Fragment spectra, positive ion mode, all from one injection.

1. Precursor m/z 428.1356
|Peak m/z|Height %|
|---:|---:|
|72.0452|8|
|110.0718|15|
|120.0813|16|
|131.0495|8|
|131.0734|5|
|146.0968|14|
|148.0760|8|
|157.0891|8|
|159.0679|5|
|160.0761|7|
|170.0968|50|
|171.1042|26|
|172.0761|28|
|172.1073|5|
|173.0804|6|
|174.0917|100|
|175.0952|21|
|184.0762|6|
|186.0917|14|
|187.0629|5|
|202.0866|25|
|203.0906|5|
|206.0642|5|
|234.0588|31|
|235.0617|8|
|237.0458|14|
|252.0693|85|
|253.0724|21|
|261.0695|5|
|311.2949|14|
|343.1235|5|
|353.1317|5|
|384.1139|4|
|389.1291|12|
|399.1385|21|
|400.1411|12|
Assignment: Mass differences fit CO to 400.1411. Low-mass fragments fit 146.0968 C10H12N+, 120.0813 C8H10N+, 110.0718 C5H8N3+, 72.0452 C3H6NO+. Commonly read as 120.0813 (phenylalanine immonium), 110.0718 (histidine immonium), though other structures fit. Eluted at 25.4 min.

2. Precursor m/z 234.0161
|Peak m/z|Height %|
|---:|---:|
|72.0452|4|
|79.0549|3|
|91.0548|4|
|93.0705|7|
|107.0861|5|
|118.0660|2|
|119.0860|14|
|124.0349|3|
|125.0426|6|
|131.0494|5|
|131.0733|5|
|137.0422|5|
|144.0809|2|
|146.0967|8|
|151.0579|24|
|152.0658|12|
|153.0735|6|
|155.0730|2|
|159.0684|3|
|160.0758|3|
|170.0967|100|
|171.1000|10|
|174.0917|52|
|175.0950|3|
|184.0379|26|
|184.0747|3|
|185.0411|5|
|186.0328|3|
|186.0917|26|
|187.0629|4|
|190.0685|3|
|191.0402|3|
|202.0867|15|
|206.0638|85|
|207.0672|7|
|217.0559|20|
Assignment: Unassigned. Eluted at 25.4 min.

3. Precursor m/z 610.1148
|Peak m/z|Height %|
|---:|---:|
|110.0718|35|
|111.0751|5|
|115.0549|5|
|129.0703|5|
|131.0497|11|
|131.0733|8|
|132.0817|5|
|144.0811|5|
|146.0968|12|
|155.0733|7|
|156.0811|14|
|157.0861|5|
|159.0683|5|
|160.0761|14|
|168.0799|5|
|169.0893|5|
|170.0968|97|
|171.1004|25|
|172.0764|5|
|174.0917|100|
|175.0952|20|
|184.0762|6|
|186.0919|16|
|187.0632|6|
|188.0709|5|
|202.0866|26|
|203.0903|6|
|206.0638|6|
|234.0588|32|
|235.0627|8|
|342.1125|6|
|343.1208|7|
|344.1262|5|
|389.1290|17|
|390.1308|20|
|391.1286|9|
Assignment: Low-mass fragments fit 156.0811 C11H10N+, 146.0968 C10H12N+, 144.0811 C10H10N+, 132.0817 C9H10N+, 129.0703 C10H9+, 115.0549 C9H7+, 110.0718 C5H8N3+. Commonly read as 110.0718 (histidine immonium), though other structures fit. Eluted at 25.4 min.

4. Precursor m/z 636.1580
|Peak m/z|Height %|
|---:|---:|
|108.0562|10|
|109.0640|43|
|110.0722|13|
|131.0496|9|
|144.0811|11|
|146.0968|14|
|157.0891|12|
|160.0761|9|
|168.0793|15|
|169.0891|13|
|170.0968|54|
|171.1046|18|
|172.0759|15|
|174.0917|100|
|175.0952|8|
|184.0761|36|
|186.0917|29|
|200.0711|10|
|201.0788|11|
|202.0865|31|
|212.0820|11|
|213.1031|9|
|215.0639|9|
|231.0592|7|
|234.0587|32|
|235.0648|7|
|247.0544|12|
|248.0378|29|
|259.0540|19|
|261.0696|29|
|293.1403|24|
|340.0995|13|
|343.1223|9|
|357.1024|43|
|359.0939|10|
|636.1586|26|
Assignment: Low-mass fragments fit 146.0968 C10H12N+, 144.0811 C10H10N+, 108.0562 C5H6N3+. Eluted at 25.4 min.

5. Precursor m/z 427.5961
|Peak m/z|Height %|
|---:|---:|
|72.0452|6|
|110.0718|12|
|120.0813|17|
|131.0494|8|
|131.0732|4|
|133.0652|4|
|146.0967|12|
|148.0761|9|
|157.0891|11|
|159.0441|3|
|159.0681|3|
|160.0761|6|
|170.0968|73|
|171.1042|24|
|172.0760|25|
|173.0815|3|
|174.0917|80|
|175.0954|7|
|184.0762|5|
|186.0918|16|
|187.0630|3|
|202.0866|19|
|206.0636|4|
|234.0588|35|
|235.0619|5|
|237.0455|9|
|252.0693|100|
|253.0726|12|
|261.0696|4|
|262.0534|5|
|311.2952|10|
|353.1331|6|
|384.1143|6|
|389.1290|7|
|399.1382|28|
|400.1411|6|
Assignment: Low-mass fragments fit 146.0967 C10H12N+, 120.0813 C8H10N+, 110.0718 C5H8N3+, 72.0452 C3H6NO+. Commonly read as 120.0813 (phenylalanine immonium), though other structures fit. Eluted at 25.4 min.

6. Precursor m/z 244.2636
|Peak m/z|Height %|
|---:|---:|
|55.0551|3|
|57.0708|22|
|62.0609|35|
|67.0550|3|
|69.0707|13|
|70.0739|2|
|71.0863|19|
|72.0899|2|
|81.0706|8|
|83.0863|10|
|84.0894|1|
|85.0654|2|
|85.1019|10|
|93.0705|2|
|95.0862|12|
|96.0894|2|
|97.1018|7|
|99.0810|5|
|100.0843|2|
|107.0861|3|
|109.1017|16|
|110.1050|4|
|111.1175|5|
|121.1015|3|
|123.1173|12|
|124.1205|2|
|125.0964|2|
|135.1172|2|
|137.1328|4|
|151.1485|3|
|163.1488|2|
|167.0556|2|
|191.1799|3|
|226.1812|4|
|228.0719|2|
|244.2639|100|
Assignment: Ion formula probably C15H34NO+. Eluted at 25.4 min.
Annotated peaks: m/z 55.0551 C4H7+ | m/z 57.0708 C4H9+ | m/z 62.0609 C2H8NO+ | m/z 67.0550 C5H7+ | m/z 69.0707 C5H9+ | m/z 71.0863 C5H11+ | m/z 81.0706 C6H9+ | m/z 83.0863 C6H11+ | m/z 85.0654 C5H9O+ | m/z 85.1019 C6H13+ | m/z 95.0862 C7H11+ | m/z 97.1018 C7H13+ | m/z 99.0810 C6H11O+ | m/z 109.1017 C8H13+ | m/z 111.1175 C8H15+ | m/z 123.1173 C9H15+ | m/z 244.2639 precursor

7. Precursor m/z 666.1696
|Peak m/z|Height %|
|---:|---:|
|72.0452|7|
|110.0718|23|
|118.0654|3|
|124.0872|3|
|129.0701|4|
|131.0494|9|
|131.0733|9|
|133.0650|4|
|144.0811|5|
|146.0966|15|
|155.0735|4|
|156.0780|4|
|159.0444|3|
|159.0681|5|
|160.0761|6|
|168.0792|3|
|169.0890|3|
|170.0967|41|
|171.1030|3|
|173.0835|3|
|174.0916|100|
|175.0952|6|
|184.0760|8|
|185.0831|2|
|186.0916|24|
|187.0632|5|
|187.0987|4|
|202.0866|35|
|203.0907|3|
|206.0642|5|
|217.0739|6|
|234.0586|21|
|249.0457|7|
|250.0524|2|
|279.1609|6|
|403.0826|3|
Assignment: Low-mass fragments fit 146.0966 C10H12N+, 144.0811 C10H10N+, 110.0718 C5H8N3+, 72.0452 C3H6NO+. Commonly read as 110.0718 (histidine immonium), though other structures fit. Eluted at 25.4 min.

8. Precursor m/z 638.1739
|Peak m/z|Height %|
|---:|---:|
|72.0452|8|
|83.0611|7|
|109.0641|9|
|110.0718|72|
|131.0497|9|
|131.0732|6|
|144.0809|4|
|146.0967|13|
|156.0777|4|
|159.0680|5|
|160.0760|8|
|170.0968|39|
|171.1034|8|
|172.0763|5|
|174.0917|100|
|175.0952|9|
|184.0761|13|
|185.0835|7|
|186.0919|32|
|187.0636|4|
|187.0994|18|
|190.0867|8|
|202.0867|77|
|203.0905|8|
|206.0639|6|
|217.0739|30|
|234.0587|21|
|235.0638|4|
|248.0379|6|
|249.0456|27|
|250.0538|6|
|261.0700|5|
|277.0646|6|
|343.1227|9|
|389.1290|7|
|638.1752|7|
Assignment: Likely formula C32H30Cl2FN5O4 ([M+H]+, ion C32H31Cl2FN5O4+). Eluted at 25.4 min.
Annotated peaks: m/z 72.0452 C3H6NO+ | m/z 83.0611 C4H7N2+ | m/z 110.0718 C5H8N3+ | m/z 131.0497 C9H7O+ | m/z 131.0732 C4H8FN4+ | m/z 144.0809 C10H10N+ | m/z 146.0967 C10H12N+ | m/z 160.0760 C10H10NO+ | m/z 234.0587 C6H15Cl2FN3O+ | m/z 638.1752 precursor

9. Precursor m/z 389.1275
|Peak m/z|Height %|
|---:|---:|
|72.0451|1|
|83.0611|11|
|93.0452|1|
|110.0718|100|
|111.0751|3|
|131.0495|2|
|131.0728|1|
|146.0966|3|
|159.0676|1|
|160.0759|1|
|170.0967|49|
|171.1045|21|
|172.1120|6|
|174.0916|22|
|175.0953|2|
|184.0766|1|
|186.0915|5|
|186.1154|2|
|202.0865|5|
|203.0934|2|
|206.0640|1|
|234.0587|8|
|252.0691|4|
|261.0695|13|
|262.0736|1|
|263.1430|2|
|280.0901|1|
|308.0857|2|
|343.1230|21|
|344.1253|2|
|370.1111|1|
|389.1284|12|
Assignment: Likely CN(C)c1cccc2c(S(=O)(=O)NC(Cc3cnc[nH]3)C(=O)O)cccc12 (C18H20N4O4S, [M+H]+). Likely class: Naphthalenes. Eluted at 25.4 min.
Chance of each structure for C18H20N4O4S [M+H]+: CN(C)c1cccc2c(S(=O)(=O)NC(Cc3cnc[nH]3)C(=O)O)cccc12, p=72% | none of these, p=28%
Annotated peaks: m/z 83.0611 C4H7N2+ | m/z 110.0718 C5H8N3+ histidine immonium | m/z 172.1120 C12H14N+ | m/z 186.0915 C12H12NO+ | m/z 202.0865 C12H12NO2+ | m/z 234.0587 C12H12NO2S+ | m/z 261.0695 C13H13N2O2S+ | m/z 343.1230 C17H19N4O2S+ (CH2O2 lost) | m/z 389.1284 precursor

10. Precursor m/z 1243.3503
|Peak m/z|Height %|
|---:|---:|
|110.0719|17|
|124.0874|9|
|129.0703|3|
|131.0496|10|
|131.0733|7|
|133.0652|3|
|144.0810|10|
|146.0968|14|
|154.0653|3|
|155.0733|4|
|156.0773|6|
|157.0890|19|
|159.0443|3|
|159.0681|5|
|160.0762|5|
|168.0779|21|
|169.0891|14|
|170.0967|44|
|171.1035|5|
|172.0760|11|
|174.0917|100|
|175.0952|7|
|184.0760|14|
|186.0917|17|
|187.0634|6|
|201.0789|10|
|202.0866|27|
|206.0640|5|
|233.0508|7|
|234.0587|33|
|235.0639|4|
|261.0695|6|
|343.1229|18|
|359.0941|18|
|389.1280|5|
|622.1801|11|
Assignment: Low-mass fragments fit 156.0773 C6H10N3O2+, 146.0968 C10H12N+, 144.0810 C10H10N+, 124.0874 C6H10N3+, 110.0719 C5H8N3+. Commonly read as 110.0719 (histidine immonium), though other structures fit. Eluted at 25.4 min.

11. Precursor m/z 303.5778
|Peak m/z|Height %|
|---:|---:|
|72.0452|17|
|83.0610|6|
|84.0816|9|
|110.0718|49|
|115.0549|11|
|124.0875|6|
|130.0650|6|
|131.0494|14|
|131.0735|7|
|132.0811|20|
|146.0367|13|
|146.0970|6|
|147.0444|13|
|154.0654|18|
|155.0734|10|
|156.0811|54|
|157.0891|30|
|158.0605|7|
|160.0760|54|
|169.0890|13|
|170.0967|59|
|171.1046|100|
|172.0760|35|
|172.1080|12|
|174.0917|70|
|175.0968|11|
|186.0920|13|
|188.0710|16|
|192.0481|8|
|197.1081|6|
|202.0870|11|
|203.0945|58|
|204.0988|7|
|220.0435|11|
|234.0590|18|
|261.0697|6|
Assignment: Low-mass fragments fit 84.0816 C5H10N+, 83.0610 C4H7N2+, 72.0452 C3H6NO+. Eluted at 25.4 min.

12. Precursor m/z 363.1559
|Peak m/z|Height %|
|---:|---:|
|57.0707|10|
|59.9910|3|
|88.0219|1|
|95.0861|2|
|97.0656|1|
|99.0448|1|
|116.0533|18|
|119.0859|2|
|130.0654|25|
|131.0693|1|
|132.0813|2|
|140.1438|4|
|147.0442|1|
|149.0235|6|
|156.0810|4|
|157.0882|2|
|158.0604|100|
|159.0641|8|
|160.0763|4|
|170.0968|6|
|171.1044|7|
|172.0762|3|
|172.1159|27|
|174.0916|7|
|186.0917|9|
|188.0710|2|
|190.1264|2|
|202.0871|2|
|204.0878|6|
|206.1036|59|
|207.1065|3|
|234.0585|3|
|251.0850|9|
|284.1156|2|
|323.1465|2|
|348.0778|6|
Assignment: Likely formula C19H26N2OS2 ([M+H]+, ion C19H27N2OS2+). Eluted at 25.4 min.
Chance of each structure for C19H26N2OS2 [M+H]+: (8-hydroxyquinolin-7-yl)methyl N,N-dibutylcarbamodithioate, CCCCN(CCCC)C(=S)SCc1ccc2cccnc2c1O, p=49% | none of these, p=51%
Annotated peaks: m/z 57.0707 C4H9+ | m/z 116.0533 C5H10NS+ | m/z 130.0654 C9H8N+ | m/z 156.0810 C11H10N+ | m/z 158.0604 C10H8NO+ | m/z 172.1159 C9H18NS+ | m/z 186.0917 C12H12NO+ | m/z 204.0878 C9H18NS2+ | m/z 206.1036 C9H20NS2+

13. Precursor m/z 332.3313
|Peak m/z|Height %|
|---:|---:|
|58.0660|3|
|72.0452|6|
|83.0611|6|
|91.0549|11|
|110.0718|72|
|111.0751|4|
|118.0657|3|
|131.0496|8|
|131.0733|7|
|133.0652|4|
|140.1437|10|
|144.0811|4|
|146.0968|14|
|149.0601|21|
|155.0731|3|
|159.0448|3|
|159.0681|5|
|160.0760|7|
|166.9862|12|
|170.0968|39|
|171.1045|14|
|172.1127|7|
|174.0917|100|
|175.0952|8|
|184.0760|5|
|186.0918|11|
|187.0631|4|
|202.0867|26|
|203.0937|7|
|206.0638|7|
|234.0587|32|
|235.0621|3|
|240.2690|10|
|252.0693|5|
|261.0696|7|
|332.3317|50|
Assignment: Low-mass fragments fit 140.1437 C9H18N+, 110.0718 C5H8N3+, 91.0549 C7H7+, 83.0611 C4H7N2+, 72.0452 C3H6NO+. Commonly read as 110.0718 (histidine immonium), though other structures fit. Eluted at 25.4 min.

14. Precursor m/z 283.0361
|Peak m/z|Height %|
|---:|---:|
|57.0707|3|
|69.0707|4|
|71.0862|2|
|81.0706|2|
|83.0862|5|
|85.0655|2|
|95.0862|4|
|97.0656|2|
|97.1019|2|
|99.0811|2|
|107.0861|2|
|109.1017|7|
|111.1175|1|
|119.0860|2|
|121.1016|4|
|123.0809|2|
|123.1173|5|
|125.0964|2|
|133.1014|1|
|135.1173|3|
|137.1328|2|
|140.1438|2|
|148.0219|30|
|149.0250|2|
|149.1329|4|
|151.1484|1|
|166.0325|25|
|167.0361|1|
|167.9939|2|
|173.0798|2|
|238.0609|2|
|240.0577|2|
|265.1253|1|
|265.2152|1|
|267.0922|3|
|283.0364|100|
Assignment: Likely formula C15H10N2S2 ([M+H]+, ion C15H11N2S2+). Eluted at 25.4 min.

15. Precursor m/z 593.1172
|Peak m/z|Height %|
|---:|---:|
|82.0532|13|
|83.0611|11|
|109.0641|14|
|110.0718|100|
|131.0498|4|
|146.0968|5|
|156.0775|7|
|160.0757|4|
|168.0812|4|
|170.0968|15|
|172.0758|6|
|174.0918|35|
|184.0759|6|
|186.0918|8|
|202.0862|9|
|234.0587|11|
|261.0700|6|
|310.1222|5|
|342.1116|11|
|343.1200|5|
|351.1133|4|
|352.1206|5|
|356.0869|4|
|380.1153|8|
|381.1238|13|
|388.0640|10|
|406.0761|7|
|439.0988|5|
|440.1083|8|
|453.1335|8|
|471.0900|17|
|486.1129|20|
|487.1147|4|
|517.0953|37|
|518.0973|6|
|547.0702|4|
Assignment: Low-mass fragments fit 156.0775 C6H10N3O2+, 110.0718 C5H8N3+, 83.0611 C4H7N2+. Commonly read as 110.0718 (histidine immonium), though other structures fit. Eluted at 25.4 min.

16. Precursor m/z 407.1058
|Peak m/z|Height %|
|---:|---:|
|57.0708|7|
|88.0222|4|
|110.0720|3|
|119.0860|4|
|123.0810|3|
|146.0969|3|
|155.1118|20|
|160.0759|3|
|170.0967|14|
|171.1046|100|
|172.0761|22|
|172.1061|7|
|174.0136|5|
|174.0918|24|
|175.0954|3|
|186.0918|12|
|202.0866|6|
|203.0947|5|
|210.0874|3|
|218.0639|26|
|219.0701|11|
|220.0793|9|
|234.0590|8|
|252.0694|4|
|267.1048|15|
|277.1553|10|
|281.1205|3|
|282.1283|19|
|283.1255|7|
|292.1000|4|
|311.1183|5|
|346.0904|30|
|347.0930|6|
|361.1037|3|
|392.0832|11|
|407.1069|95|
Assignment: Low-mass fragments fit 57.0708 C4H9+. Eluted at 25.4 min.

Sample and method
Source given for the study: environmental samples
Method: amino acid targeted analysis
Material: fracking fluid
Dataset: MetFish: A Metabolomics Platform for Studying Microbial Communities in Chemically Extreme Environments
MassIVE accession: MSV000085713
